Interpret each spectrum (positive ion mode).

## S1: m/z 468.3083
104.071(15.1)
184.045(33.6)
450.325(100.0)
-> Best ion formula, uncertain: C22H47NO7P+. Much of the strong signal is not assigned to this ion. Retention 6.2 min.

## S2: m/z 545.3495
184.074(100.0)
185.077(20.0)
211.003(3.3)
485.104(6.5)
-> Best ion formula, uncertain: C31H50N2O4P+. Another ion of the same compound would help confirm this. (p = 0.72). Retention 6.3 min.
Fragment ions: 184.074 C5H15NO4P+

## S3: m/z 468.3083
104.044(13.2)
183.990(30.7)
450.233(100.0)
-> Best ion formula, uncertain: C22H47NO7P+. This scan alone may not settle the call. Much of the strong signal is not assigned to this ion. Retention 6.4 min.

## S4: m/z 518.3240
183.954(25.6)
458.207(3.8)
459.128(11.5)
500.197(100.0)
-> The ion is C26H49NO7P+. This scan alone may not settle the call. Much of the strong signal is not assigned to this ion. Retention 6.5 min.

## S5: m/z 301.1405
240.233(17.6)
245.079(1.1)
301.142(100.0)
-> The ion is C16H22NaO4+. Another ion of the same compound would help confirm this. Retention 6.6 min.

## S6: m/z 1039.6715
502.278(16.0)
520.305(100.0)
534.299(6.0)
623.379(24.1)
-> Best ion formula, uncertain: C52H101N2O14P2+. This scan alone may not settle the call. Much of the strong signal is not assigned to this ion. Retention 6.8 min.

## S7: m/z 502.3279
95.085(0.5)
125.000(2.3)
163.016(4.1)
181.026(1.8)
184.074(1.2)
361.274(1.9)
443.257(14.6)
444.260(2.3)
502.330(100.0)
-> Best ion formula, uncertain: C26H49NO6P+. (p = 0.88). Retention 6.9 min.
Fragment ions: 125.000 C2H6O4P+; 163.016 C5H8O4P+; 181.026 C5H10O5P+; 184.074 C5H15NO4P+; 361.274 C23H37O3+; 443.257 C23H40O6P+ (loss of C3H9N); 502.330 C26H49NO6P+ (precursor)

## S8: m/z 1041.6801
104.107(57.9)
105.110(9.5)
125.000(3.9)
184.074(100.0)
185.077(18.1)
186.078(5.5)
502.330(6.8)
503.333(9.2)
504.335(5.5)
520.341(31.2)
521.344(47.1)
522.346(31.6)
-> Best ion formula, uncertain: C52H101N2O14P2+. The selected precursor is its M+2 isotope peak. (p = 0.72). Retention 6.9 min.

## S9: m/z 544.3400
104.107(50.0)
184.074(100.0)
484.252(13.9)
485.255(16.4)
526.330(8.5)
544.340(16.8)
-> Likely the lipid LPC 20:4 (C28H50NO7P, [M+H]+). (p = 0.75). Retention 6.9 min.
Fragment ions: 104.107 C5H14NO+; 184.074 C5H15NO4P+; 526.330 C28H49NO6P+ (loss of H2O); 544.340 C28H51NO7P+ (precursor)

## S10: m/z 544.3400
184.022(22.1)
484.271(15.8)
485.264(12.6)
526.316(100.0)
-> Best ion formula, uncertain: C28H51NO7P+. This scan alone may not settle the call. Much of the strong signal is not assigned to this ion. Retention 7.0 min.

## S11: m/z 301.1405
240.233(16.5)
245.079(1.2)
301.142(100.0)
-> The ion is C16H22NaO4+. Another ion of the same compound would help confirm this. Retention 7.0 min.

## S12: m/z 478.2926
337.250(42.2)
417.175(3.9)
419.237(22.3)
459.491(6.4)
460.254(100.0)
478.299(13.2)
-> The ion is C23H45NO7P+. This scan alone may not settle the call. Retention 7.2 min.

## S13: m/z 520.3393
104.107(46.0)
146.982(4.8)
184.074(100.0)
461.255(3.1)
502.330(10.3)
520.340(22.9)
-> Ion C26H51NO7P+, likely [M+H]+ of C26H50NO7P; structure open. Class: Glycerophospholipids. (p = 0.96). Retention 7.3 min.
Fragment ions: 104.107 C5H14NO+; 184.074 C5H15NO4P+; 502.330 C26H49NO6P+ (loss of H2O); 520.340 C26H51NO7P+ (precursor)

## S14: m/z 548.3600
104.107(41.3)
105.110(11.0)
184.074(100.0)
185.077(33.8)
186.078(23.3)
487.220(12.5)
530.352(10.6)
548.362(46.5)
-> Tentatively the lipid LPC 20:3 (C28H52NO7P, [M+H]+). The selected precursor is its M+2 isotope peak. (p = 0.60). Retention 7.4 min.

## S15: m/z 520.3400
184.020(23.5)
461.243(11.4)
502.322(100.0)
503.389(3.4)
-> The ion is C26H51NO7P+. This scan alone may not settle the call. Much of the strong signal is not assigned to this ion. Retention 7.5 min.

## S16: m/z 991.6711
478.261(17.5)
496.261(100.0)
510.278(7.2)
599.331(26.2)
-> The ion is C48H101N2O14P2+. This scan alone may not settle the call. (p = 0.96). Retention 7.5 min.

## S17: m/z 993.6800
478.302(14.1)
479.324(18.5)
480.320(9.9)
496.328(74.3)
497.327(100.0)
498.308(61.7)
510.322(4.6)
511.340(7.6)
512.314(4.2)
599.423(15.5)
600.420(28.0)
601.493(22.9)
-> Best ion formula, uncertain: C48H101N2O14P2+. The selected precursor is its M+2 isotope peak. (p = 0.66). Retention 7.6 min.

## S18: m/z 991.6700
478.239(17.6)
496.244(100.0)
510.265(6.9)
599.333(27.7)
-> The ion is C48H101N2O14P2+. This scan alone may not settle the call. (p = 0.97). Retention 7.7 min.

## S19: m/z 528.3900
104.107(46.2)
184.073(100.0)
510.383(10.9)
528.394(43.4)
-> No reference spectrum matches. Tentative formulas, best first: C28H55N3O4P+ 0.08. Low-mass fragments fit 104.107 C5H14NO+. Retention 7.8 min.

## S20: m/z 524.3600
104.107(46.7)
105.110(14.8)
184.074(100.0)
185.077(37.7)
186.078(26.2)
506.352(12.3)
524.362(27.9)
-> Best ion formula, uncertain: C26H53NO7P+. Class: Glycerophospholipids. The selected precursor is its M+2 isotope peak. (p = 0.84). Retention 7.8 min.

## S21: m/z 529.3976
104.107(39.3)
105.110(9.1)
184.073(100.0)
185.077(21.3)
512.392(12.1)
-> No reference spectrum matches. Tentative formulas, best first: C25H58N2O7P+ 0.09. Low-mass fragments fit 104.107 C5H14NO+. Retention 7.8 min.

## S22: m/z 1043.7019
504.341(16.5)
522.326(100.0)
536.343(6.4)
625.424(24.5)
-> The ion is C52H105N2O14P2+. This scan alone may not settle the call. Much of the strong signal is not assigned to this ion. Retention 7.8 min.

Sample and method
Acquired on: LTQ Velos ETD
Sample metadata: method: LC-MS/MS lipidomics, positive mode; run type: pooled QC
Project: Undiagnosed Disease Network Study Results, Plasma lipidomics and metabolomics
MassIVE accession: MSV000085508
